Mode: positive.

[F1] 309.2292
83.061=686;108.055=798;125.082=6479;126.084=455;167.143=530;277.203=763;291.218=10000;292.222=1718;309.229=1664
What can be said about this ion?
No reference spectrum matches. Tentative formulas, best first: C16H29N4O2+, score 0.13. Neutral losses: H2O to 291.218. By mass alone: 108.055 C5H6N3+, 83.061 C4H7N2+. Retention time: 420 s.

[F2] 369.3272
91.055=156 = C7H7+;121.101=494 = C9H13+;133.101=158 = C10H13+;147.117=164 = C11H15+;152.144=170 = C10H18N+;164.143=288 = C11H18N+;173.132=135 = C13H17+ loss of C12H24N2;178.159=673 = C12H20N+ loss of C13H21N;190.159=264 = C13H20N+ loss of C12H21N;192.175=1395 = C13H22N+ loss of C12H19N;193.178=206;204.175=227 = C14H22N+ loss of C11H19N;218.190=222 = C15H24N+ loss of C10H17N;298.252=156 = C21H32N+ loss of C4H9N;312.269=226 = C22H34N+ loss of C3H7N;324.269=162;326.284=365 = C23H36N+ loss of C2H5N;369.327=10000 = precursor
What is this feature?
Likely formula C25H40N2 ([M+H]+, ion C25H41N2+). Retention time: 421 s.
Possible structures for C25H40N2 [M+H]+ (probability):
- 13% Haliclonadiamine, C1=CC2C(CC3CCCCC32)NCCCNC2CC3CCCCC3C2C=C1
- 87% not listed

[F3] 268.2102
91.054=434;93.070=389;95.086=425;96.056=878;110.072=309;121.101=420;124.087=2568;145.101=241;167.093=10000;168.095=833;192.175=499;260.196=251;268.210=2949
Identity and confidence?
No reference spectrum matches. No confident formula. Retention time: 423 s.

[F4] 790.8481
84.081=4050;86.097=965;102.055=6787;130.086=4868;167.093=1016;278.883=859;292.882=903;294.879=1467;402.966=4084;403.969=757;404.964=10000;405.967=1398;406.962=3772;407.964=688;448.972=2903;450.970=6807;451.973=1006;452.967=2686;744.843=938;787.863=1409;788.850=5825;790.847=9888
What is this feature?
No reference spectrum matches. No confident formula. By mass alone: 130.086 C6H12NO2+, 102.055 C4H8NO2+, 84.081 C5H10N+. Commonly read as 84.081 (lysine or pipecolate immonium), though other structures fit. Retention time: 424 s.

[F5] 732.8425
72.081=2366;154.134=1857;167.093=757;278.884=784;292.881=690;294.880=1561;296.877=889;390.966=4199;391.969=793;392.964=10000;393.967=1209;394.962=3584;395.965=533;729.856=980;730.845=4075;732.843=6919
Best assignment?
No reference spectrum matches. No confident formula. By mass alone: 154.134 C8H16N3+, 72.081 C4H10N+. Retention time: 425 s.

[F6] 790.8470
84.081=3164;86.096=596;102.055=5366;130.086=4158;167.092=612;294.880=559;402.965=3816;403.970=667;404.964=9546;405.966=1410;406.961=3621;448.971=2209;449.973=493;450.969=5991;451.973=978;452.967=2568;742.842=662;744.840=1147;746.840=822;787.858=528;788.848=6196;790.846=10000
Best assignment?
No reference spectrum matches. No confident formula. Neutral losses: CH2O2 to 744.840. By mass alone: 130.086 C6H12NO2+, 102.055 C4H8NO2+, 86.096 C5H12N+, 84.081 C5H10N+. Commonly read as 84.081 (lysine or pipecolate immonium), though other structures fit. Retention time: 426 s.

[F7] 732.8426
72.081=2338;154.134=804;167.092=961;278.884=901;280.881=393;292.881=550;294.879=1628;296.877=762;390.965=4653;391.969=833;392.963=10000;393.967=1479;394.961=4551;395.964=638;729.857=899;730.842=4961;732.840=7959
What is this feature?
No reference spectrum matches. No confident formula. By mass alone: 154.134 C8H16N3+, 72.081 C4H10N+. Retention time: 427 s.

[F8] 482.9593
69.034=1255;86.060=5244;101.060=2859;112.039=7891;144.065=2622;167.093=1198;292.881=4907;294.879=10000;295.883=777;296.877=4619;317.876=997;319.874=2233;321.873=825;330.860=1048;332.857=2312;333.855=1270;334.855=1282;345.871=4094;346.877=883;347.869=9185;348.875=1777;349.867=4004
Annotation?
Reads as inorganic or metal-containing ion. Retention time: 427 s.

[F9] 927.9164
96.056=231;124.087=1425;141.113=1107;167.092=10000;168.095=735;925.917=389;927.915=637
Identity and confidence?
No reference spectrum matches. No confident formula. By mass alone: 141.113 C6H13N4+, 124.087 C6H10N3+. Retention time: 428 s.

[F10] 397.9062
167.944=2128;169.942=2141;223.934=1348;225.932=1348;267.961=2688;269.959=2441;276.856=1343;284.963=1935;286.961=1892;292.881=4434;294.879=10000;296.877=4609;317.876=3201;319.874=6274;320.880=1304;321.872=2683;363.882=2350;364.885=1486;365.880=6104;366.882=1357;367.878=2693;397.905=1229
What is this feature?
Reads as inorganic or metal-containing ion. Retention time: 429 s.

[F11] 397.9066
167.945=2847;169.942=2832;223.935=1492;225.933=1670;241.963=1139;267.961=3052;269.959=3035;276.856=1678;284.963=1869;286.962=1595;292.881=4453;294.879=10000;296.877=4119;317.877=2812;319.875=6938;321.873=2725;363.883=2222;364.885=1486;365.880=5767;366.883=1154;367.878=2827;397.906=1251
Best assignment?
Reads as inorganic or metal-containing ion. Retention time: 431 s.

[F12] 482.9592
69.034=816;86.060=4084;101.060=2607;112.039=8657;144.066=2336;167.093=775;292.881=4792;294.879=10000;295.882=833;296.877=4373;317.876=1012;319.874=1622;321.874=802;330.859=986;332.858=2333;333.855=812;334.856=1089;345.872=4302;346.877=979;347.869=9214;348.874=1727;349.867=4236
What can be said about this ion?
Reads as inorganic or metal-containing ion. Retention time: 431 s.

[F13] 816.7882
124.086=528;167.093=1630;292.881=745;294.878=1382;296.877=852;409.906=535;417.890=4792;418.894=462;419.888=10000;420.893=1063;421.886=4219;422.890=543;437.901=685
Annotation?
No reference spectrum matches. No confident formula. By mass alone: 124.086 C6H10N3+. Retention time: 432 s.

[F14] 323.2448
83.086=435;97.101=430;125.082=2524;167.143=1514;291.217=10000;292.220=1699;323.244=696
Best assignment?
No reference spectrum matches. Tentative formulas, best first: C17H31N4O2+, score 0.14. Neutral losses: CH4O to 291.217. By mass alone: 125.082 C5H9N4+. Retention time: 435 s.

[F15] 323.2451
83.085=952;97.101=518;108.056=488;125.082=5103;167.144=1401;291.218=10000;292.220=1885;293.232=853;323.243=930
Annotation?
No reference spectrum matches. No confident formula. Neutral losses: CH4O to 291.218. By mass alone: 125.082 C5H9N4+, 97.101 C7H13+, 83.085 C6H11+. Retention time: 436 s.

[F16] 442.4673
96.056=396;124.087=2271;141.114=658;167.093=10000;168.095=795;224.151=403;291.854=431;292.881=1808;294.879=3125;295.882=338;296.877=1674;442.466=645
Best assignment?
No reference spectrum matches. No confident formula. By mass alone: 124.087 C6H10N3+. Retention time: 440 s.

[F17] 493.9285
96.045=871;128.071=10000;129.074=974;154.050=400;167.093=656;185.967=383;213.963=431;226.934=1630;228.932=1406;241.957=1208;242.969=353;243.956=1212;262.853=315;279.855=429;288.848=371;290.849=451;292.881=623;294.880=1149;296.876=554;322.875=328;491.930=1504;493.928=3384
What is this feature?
Reads as inorganic or metal-containing ion. Retention time: 441 s.

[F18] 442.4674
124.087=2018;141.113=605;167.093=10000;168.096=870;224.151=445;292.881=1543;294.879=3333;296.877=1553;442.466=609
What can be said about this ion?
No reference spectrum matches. No confident formula. By mass alone: 124.087 C6H10N3+. Retention time: 441 s.

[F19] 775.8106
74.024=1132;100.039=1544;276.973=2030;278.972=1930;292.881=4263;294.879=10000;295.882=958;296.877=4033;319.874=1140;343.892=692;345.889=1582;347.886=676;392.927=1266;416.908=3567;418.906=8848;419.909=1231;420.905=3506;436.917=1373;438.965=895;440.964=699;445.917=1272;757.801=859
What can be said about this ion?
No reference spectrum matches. No confident formula. By mass alone: 100.039 C4H6NO2+, 74.024 C2H4NO2+. Retention time: 443 s.

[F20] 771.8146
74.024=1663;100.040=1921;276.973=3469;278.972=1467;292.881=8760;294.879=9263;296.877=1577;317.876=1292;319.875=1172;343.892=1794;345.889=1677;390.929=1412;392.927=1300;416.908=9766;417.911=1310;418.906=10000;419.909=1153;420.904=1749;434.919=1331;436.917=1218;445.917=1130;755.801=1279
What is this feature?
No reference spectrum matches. No confident formula. By mass alone: 100.040 C4H6NO2+, 74.024 C2H4NO2+. Retention time: 445 s.

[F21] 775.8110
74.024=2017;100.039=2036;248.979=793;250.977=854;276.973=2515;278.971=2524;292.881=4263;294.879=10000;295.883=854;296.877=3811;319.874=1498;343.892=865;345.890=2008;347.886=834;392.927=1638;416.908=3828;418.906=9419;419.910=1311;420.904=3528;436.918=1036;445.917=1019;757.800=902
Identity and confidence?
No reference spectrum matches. No confident formula. By mass alone: 100.039 C4H6NO2+, 74.024 C2H4NO2+. Retention time: 446 s.

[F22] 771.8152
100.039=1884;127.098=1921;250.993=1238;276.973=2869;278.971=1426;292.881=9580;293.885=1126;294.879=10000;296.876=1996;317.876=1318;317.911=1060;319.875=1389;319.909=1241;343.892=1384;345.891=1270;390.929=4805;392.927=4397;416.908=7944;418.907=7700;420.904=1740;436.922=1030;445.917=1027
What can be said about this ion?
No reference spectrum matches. No confident formula. By mass alone: 127.098 C5H11N4+, 100.039 C4H6NO2+. Retention time: 449 s.

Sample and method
Source: Suberea (sponge)
Preparation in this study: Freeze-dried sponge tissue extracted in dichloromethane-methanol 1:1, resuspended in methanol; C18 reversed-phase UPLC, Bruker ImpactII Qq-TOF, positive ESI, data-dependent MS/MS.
Setting: Solomon Islands
Extract: dichloromethane-methanol (1:1)
Material: frozen sponge tissue
Method: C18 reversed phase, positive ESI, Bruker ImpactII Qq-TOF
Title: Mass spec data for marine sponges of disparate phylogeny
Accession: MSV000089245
